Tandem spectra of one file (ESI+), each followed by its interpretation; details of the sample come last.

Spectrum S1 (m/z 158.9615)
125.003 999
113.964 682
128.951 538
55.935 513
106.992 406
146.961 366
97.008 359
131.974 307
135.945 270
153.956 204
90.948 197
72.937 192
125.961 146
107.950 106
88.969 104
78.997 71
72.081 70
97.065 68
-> Reads as inorganic or metal-containing ion. (p = 0.80). Observed at 67 s.

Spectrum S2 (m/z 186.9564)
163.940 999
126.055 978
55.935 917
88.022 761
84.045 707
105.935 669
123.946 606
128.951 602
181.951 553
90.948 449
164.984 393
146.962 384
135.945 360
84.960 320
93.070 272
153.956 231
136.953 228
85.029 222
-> Reads as inorganic or metal-containing ion. (p = 0.80). Observed at 67 s.

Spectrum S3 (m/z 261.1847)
261.184 999 C17H25O2+ (precursor)
57.070 228 C4H9+
237.909 72
90.977 55
205.122 49 C13H17O2+ (C4H8 lost)
149.059 34 C9H9O2+
236.924 33
103.969 32
-> The ion is C17H25O2+. This scan alone may not settle the call. (p = 0.94). Observed at 72 s.

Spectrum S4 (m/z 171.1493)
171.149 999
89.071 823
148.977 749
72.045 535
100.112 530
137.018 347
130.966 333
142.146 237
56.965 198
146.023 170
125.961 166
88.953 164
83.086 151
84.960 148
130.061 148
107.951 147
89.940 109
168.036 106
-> C9H19N2O+; most likely C9H18N2O as [M+H]+. No structure assigned. Observed at 74 s.

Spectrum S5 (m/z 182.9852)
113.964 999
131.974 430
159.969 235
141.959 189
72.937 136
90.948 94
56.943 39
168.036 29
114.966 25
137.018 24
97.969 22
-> Reads as inorganic or metal-containing ion. (p = 0.80). Observed at 75 s.

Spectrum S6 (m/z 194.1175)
194.118 999 C11H16NO2+ (precursor)
135.044 523 C8H7O2+ (C3H9N lost)
58.066 163 C3H8N+
136.048 50
177.055 40
170.972 32
145.028 21
107.049 20
141.970 17
-> [M]+ of C11H16NO2; best candidate, uncertain: (4-carboxyphenyl)methyl-trimethylazanium, C[N+](C)(C)Cc1ccc(C(=O)O)cc1. (p = 0.56). Observed at 75 s.
Structure candidates for C11H16NO2 [M]+, most likely first: (4-carboxyphenyl)methyl-trimethylazanium, C[N+](C)(C)Cc1ccc(C(=O)O)cc1 (0.56); (3-carboxyphenyl)methyl-trimethylazanium, C[N+](C)(C)Cc1cccc(C(=O)O)c1 (0.06); something else (0.38)

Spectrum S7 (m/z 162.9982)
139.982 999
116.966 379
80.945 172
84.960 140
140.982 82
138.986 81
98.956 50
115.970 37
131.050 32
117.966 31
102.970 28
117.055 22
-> Reads as inorganic or metal-containing ion. (p = 0.80). Observed at 79 s.

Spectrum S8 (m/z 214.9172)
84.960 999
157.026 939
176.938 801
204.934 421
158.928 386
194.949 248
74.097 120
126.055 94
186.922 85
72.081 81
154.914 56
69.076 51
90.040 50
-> Reads as inorganic or metal-containing ion. (p = 0.80). Observed at 80 s.

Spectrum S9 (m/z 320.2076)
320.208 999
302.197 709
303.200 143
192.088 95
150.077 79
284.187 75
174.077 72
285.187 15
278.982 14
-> Losses from the precursor: H2O to 302.197, 2 H2O to 284.187. Candidate ion formulas, none certain: C15H30NO6+ (44% of fragment height). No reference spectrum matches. Observed at 83 s.

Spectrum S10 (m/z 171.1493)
171.149 999 C9H19N2O+ (precursor)
89.071 791 C3H9N2O+ (C6H10 lost)
148.977 743
100.112 531 C6H14N+ (C3H5NO lost)
72.045 484 C3H6NO+ (C6H13N lost)
130.966 393
153.018 276
142.146 205
88.953 162
84.960 147
83.086 144 C6H11+ (C3H8N2O lost)
130.061 138
89.940 123
125.961 121
56.965 115
107.951 96
55.055 81 C4H7+
126.091 80 C7H12NO+ (C2H7N lost)
-> C9H19N2O+; most likely C9H18N2O as [M+H]+. No structure assigned. (p = 0.87). Observed at 84 s.
Structure candidates for C9H18N2O [M+H]+, most likely first: 3-Cyclohexyl-1,1-dimethylurea, CN(C)C(=O)NC1CCCCC1 (0.32); 1-Cyclohexyl-3-ethylurea, CCNC(=O)NC1CCCCC1 (0.04); something else (0.64)

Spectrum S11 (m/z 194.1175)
194.118 999 C11H16NO2+ (precursor)
135.044 531 C8H7O2+ (C3H9N lost)
58.066 179 C3H8N+
153.018 92
136.047 62
177.054 61
170.972 33
107.049 31 C7H7O+ (C4H9NO lost)
145.028 29
56.965 24
89.060 24
141.970 11
97.991 11
-> C11H16NO2+; most likely C11H15NO2 as [M+H]+. No structure assigned. This scan alone may not settle the call. (p = 0.81). Observed at 86 s.

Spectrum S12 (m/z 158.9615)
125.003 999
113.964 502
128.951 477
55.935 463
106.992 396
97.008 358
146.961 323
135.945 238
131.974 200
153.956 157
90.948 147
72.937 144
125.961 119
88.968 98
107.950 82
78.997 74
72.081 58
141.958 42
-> Reads as inorganic or metal-containing ion. (p = 0.80). Observed at 87 s.

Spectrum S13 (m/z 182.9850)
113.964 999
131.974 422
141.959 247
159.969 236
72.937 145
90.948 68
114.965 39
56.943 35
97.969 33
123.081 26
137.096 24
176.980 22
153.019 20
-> Reads as inorganic or metal-containing ion. (p = 0.80). Observed at 88 s.

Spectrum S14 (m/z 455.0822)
263.019 999 C12H7O7+
291.013 893 C13H7O8+
69.034 834 C4H5O+
140.068 576
191.034 383 C10H7O4+
219.029 380 C11H7O5+
129.055 350 C6H9O3+
217.014 249
309.023 235 C13H9O9+
235.024 229 C11H7O6+
447.345 91
292.015 76
407.743 58
197.012 56
94.018 47
-> Ion formula probably C19H19O13+. (p = 0.84). Observed at 89 s.

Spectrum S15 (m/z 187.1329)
81.070 999 C6H9+
71.049 256 C4H7O+
123.117 248 C9H15+ (CH2O2 + H2O lost)
109.101 198 C8H13+ (C2H6O3 lost)
151.112 170 C10H15O+ (2 H2O lost)
107.086 139 C8H11+ (C2H8O3 lost)
69.070 124 C5H9+
139.112 120 C9H15O+ (CH4O2 lost)
155.034 111
169.122 109 C10H17O2+ (H2O lost)
111.117 99 C8H15+ (C2H4O3 lost)
82.073 81
79.054 80 C6H7+
97.065 65 C6H9O+ (C4H10O2 lost)
157.122 63 C9H17O2+ (CH2O lost)
99.080 60 C6H11O+ (C4H8O2 lost)
126.055 60
127.039 59
-> C10H19O3+; most likely C10H18O3 as [M+H]+. No structure assigned. (p = 0.79). Observed at 96 s.

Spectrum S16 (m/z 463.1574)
205.047 999 C9H10NaO4+
463.157 913 C21H28NaO10+ (precursor)
429.009 208
401.014 202
266.075 140 C11H15NaO6+•
339.015 110
206.051 82
447.018 69
383.002 42
355.010 38
410.999 27
267.082 26
-> [M+Na]+ of C21H28O10; best candidate, uncertain: COc1cc(C(O)C(CO)Oc2c(OC)cc(C(O)C(O)CO)cc2OC)ccc1O. This scan alone may not settle the call. (p = 0.55). Observed at 99 s.
Structure candidates for C21H28O10 [M+Na]+, most likely first: COc1cc(C(O)C(CO)Oc2c(OC)cc(C(O)C(O)CO)cc2OC)ccc1O (0.55); something else (0.45)

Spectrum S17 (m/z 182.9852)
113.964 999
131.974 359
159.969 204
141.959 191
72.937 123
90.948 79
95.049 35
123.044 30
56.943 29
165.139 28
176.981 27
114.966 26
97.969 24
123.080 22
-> Reads as inorganic or metal-containing ion. (p = 0.80). Observed at 110 s.

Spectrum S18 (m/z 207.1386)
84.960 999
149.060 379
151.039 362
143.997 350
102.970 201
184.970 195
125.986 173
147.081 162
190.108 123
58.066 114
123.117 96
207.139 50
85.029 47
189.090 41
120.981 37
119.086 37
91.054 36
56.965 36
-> The ion is C13H19O2+. This scan alone may not settle the call. Much of the strong signal is not assigned to this ion. Observed at 114 s.

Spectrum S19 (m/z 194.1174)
194.118 999 C11H16NO2+ (precursor)
135.044 531 C8H7O2+ (C3H9N lost)
177.055 251
58.066 164 C3H8N+
145.028 137
136.047 41
59.050 40 C3H7O+
107.049 36 C7H7O+ (C4H9NO lost)
153.055 36
133.101 34 C10H13+ (CH3NO2 lost)
56.965 32
172.039 31
135.116 23 C10H15+ (CHNO2 lost)
163.039 23
170.973 23
91.054 23 C7H7+
89.060 14
133.065 13
-> Ion formula probably C11H16NO2+. (p = 0.79). Observed at 121 s.
Structure candidates for C11H16NO2 [M]+, most likely first: (4-carboxyphenyl)methyl-trimethylazanium, C[N+](C)(C)Cc1ccc(C(=O)O)cc1 (0.16); something else (0.84)

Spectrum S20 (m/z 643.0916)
153.018 999 C7H5O4+
473.072 491
643.089 373 C27H24NaO17+ (precursor)
175.000 111 C7H4NaO4+
474.066 88
556.480 82
321.058 81 C13H14NaO8+
85.029 79 C4H5O2+
298.897 76
617.488 74
462.354 73
111.045 68 C6H7O2+
151.037 67 C6H8NaO3+
487.888 66
-> Ion formula probably C27H24NaO17+. (p = 0.51). Observed at 131 s.

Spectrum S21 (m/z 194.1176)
194.118 999 C11H16NO2+ (precursor)
135.044 493 C8H7O2+ (C3H9N lost)
58.066 151 C3H8N+
135.117 124 C10H15+ (CHNO2 lost)
161.060 118
133.065 82 C9H9O+ (C2H7NO lost)
107.049 80 C7H7O+ (C4H9NO lost)
177.055 69
105.070 59 C8H9+ (C3H7NO2 lost)
163.076 59 C10H11O2+ (CH5N lost)
167.070 49
136.047 40
56.965 36
89.060 33
170.973 30
145.028 27
135.080 27 C9H11O+ (C2H5NO lost)
133.101 27 C10H13+ (CH3NO2 lost)
-> C11H16NO2+; most likely C11H15NO2 as [M+H]+. No structure assigned. (p = 0.81). Observed at 132 s.

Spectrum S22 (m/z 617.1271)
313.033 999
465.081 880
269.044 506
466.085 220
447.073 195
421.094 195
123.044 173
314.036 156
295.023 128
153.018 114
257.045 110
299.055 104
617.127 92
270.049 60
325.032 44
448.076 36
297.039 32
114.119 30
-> Fragments with one fitting formula: 123.044 C7H7O2+. Candidate ion formulas, none certain: C32H25O13+ (88% of fragment height); C25H30O16P+ (94% of fragment height). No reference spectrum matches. Observed at 133 s.

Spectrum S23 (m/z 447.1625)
447.162 999 C21H28NaO9+ (precursor)
250.081 566 C11H15NaO5+•
189.052 287 C9H10NaO3+
85.029 168 C4H5O2+
251.085 63
71.049 63 C4H7O+
129.054 60 C6H9O3+
123.044 44 C7H7O2+
118.009 36
153.018 34 C7H5O4+
173.120 30
114.927 29
-> [M+Na]+ of C21H28O9; best candidate, uncertain: COc1cc(C(O)C(CO)Oc2c(OC)cc(CC(O)CO)cc2OC)ccc1O. (p = 0.62). Observed at 136 s.
Structure candidates for C21H28O9 [M+Na]+, most likely first: COc1cc(C(O)C(CO)Oc2c(OC)cc(CC(O)CO)cc2OC)ccc1O (0.62); COc1cc(C(O)C(CO)Oc2c(OC)cc(C(C)O)cc2OC)cc(OC)c1O (0.07); something else (0.31)

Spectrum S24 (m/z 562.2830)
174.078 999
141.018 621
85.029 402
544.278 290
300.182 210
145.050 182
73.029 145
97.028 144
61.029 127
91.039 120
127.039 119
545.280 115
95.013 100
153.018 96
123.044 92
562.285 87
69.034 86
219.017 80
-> Fragments with one fitting formula: 95.013 C5H3O2+, 91.039 C3H7O3+, 85.029 C4H5O2+, 73.029 C3H5O2+, 69.034 C4H5O+, 61.029 C2H5O2+. Formula: undetermined. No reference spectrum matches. Observed at 147 s.

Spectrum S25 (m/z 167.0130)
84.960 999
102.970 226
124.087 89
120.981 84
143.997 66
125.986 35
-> Reads as inorganic or metal-containing ion. (p = 0.80). Observed at 149 s.

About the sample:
Sample origin: Mus musculus
Acquired on: Q Exactive
Preparation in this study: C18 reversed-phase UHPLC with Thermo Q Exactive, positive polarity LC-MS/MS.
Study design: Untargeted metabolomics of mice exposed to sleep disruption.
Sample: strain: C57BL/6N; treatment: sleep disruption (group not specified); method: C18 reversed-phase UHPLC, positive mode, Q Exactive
Data set: ONR MouseStudy
Tags: Sleep disruption
Repository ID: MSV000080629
